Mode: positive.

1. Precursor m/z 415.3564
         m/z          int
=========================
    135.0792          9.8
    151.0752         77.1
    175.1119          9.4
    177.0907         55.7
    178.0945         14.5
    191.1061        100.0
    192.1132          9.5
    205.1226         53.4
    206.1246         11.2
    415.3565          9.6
Tentative composition C28H47O2+. Elutes at 1590 s.
Peaks:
  m/z 415.3565 precursor
  m/z 205.1226 C13H17O2+
  m/z 191.1061 C12H15O2+
  m/z 177.0907 C11H13O2+
  m/z 175.1119 C12H15O+
  m/z 151.0752 C9H11O2+
  m/z 135.0792 C9H11O+
Candidates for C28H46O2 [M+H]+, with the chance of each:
  CC(=CCC1=CC(=O)C(C)=C(C)C1=O)CCCC(C)CCCC(C)CCCC(C)C 0.15
  CC(C)=CCCC(C)CCCC(C)CCCC1(C)CCc2cc(O)c(C)c(C)c2O1 0.08
  other 0.77

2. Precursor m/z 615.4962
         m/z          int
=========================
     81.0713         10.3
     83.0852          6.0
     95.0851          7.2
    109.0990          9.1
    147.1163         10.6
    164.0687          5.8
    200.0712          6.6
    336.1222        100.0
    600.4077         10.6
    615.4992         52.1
Composition C39H67O5+; not identified further. This scan alone may not settle the call. Some main peaks are unassigned, so the spectrum may be mixed. Elutes at 1587 s.

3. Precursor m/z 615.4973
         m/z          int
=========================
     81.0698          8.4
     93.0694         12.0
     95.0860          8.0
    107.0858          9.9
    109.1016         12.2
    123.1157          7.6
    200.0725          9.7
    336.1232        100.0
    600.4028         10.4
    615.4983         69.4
Composition C39H67O5+; not identified further. This scan alone may not settle the call. Some main peaks are unassigned, so the spectrum may be mixed. Elutes at 1588 s.

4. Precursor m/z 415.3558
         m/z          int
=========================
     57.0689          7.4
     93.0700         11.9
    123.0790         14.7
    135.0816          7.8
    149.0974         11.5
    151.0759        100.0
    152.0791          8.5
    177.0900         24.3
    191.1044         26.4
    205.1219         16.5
Likely formula C28H46O2 ([M+H]+, ion C28H47O2+). Elutes at 1589 s.
Peaks:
  m/z 205.1219 C13H17O2+
  m/z 177.0900 C11H13O2+
  m/z 151.0759 C9H11O2+
  m/z 93.0700 C7H9+
  m/z 57.0689 C4H9+
Candidates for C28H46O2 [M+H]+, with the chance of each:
  CC(=CCCC1(C)CCc2cc(O)c(C)c(C)c2O1)CCCC(C)CCCC(C)C 0.14
  CC(C)=CCCC(C)CCCC(C)CCCC1(C)CCc2cc(O)c(C)c(C)c2O1 0.11
  CC(=CCCC(C)CCCC1(C)CCc2cc(O)c(C)c(C)c2O1)CCCC(C)C 0.10
  CC(=CCCC1(C)CCc2c(C)c(O)cc(C)c2O1)CCCC(C)CCCC(C)C 0.08
  CC(C)=CCCC(C)CCCC(C)CCCC1(C)CCc2c(C)c(O)cc(C)c2O1 0.07
  other 0.50

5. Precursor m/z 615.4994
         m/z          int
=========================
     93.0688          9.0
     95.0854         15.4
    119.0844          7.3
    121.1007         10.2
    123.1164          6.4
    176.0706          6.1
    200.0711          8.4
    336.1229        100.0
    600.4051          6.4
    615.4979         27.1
Low-mass fragments fit 123.1164 C9H15+, 121.1007 C9H13+, 95.0854 C7H11+. Elutes at 1585 s.

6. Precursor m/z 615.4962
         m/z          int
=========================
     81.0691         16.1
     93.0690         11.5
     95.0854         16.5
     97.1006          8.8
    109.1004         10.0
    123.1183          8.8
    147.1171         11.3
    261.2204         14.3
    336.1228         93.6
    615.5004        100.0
Composition C39H67O5+; not identified further. Elutes at 1591 s.

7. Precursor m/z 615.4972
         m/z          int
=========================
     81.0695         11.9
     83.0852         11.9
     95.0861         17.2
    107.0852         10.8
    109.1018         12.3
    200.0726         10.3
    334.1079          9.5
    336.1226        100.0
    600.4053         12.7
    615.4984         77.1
Composition C39H67O5+; not identified further. This scan alone may not settle the call. Elutes at 1588 s.

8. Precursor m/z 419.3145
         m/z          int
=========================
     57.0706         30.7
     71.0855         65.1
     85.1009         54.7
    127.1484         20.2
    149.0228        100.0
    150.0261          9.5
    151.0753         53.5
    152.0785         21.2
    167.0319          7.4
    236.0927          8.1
Likely formula C26H42O4 ([M+H]+, ion C26H43O4+). Elutes at 1586 s.
Peaks:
  m/z 151.0753 C9H11O2+
  m/z 149.0228 C8H5O3+
  m/z 127.1484 C9H19+
  m/z 85.1009 C6H13+
  m/z 71.0855 C5H11+
  m/z 57.0706 C4H9+
Candidates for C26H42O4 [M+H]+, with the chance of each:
  Maxacalcitol, C=C1C(=CC=C2CCCC3(C)C2CCC3C(C)OCCC(C)(C)O)CC(O)CC1O 0.10
  Diisononyl phthalate, CC(C)CCCCCCOC(=O)c1ccccc1C(=O)OCCCCCCC(C)C 0.06
  bis(4,5-dimethylheptyl) benzene-1,2-dicarboxylate, CCC(C)C(C)CCCOC(=O)c1ccccc1C(=O)OCCCC(C)C(C)CC 0.05
  Octyl decyl phthalate, CCCCCCCCCCOC(=O)c1ccccc1C(=O)OCCCCCCCC 0.04
  bis(4,5,5-trimethylhexyl) benzene-1,2-dicarboxylate, CC(CCCOC(=O)c1ccccc1C(=O)OCCCC(C)C(C)(C)C)C(C)(C)C 0.04
  other 0.71

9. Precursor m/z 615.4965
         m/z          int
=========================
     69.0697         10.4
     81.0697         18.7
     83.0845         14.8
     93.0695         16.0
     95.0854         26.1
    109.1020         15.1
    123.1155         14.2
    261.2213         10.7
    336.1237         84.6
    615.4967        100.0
Likely formula C39H66O5 ([M+H]+, ion C39H67O5+). Elutes at 1592 s.

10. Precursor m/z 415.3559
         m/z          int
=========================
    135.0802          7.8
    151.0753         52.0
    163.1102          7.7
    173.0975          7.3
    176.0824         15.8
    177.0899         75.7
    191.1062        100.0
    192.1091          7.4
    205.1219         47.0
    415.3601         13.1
Tentative composition C28H47O2+. Elutes at 1592 s.
Peaks:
  m/z 415.3601 precursor
  m/z 205.1219 C13H17O2+
  m/z 191.1062 C12H15O2+
  m/z 177.0899 C11H13O2+
  m/z 176.0824 C11H12O2+•
  m/z 151.0753 C9H11O2+
  m/z 135.0802 C9H11O+
Candidates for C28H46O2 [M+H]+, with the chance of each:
  CC(=CCC1=CC(=O)C(C)=C(C)C1=O)CCCC(C)CCCC(C)CCCC(C)C 0.15
  CC(C)=CCCC(C)CCCC(C)CCCC1(C)CCc2cc(O)c(C)c(C)c2O1 0.08
  other 0.77

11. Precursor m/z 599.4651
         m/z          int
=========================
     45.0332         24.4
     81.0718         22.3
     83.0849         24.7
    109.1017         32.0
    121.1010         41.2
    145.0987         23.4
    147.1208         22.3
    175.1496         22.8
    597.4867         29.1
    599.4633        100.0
Composition C38H63O5+; not identified further. Elutes at 1591 s.

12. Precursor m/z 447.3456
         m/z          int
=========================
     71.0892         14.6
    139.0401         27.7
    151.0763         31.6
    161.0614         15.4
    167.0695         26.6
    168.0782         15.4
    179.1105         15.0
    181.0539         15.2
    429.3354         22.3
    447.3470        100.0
Tentative composition C28H47O4+. Elutes at 1586 s.

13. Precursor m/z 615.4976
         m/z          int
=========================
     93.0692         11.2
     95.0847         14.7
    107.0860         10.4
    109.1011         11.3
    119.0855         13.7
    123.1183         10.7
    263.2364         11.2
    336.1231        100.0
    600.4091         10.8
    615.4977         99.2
Tentative composition C39H67O5+. Elutes at 1591 s.

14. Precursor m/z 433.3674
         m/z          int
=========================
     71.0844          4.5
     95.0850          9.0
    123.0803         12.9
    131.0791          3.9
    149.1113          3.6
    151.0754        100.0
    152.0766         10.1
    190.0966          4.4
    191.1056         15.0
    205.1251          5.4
Tentative composition C28H49O3+. This scan alone may not settle the call. Elutes at 1589 s.
Peaks:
  m/z 191.1056 C12H15O2+
  m/z 151.0754 C9H11O2+
  m/z 123.0803 C8H11O+
  m/z 95.0850 C7H11+
  m/z 71.0844 C5H11+
Candidates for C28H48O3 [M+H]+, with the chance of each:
  13'-Hydroxy-gamma-tocopherol, Cc1c(O)cc2c(c1C)OC(C)(CCCC(C)CCCC(C)CCCC(C)CO)CC2 0.15
  Cc1cc(O)c(CO)c2c1OC(C)(CCCC(C)CCCC(C)CCCC(C)C)CC2 0.03
  other 0.82

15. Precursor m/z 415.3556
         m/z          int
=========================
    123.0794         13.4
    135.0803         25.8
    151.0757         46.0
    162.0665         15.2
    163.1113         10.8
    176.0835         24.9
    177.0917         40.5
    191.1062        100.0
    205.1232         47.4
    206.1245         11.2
Tentative composition C28H47O2+. Elutes at 1591 s.
Peaks:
  m/z 191.1062 C12H15O2+
  m/z 176.0835 C11H12O2+•
  m/z 163.1113 C11H15O+
  m/z 162.0665 C10H10O2+•
  m/z 151.0757 C9H11O2+
  m/z 135.0803 C9H11O+
  m/z 123.0794 C8H11O+
Candidates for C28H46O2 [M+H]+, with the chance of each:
  CC(=CCC1=CC(=O)C(C)=C(C)C1=O)CCCC(C)CCCC(C)CCCC(C)C 0.15
  CC(C)=CCCC(C)CCCC(C)CCCC1(C)CCc2cc(O)c(C)c(C)c2O1 0.08
  other 0.77

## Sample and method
Instrument: Bruker Daltonics maXis series
Run type: pooled QC
Method: concentrated injection, positive mode
Project: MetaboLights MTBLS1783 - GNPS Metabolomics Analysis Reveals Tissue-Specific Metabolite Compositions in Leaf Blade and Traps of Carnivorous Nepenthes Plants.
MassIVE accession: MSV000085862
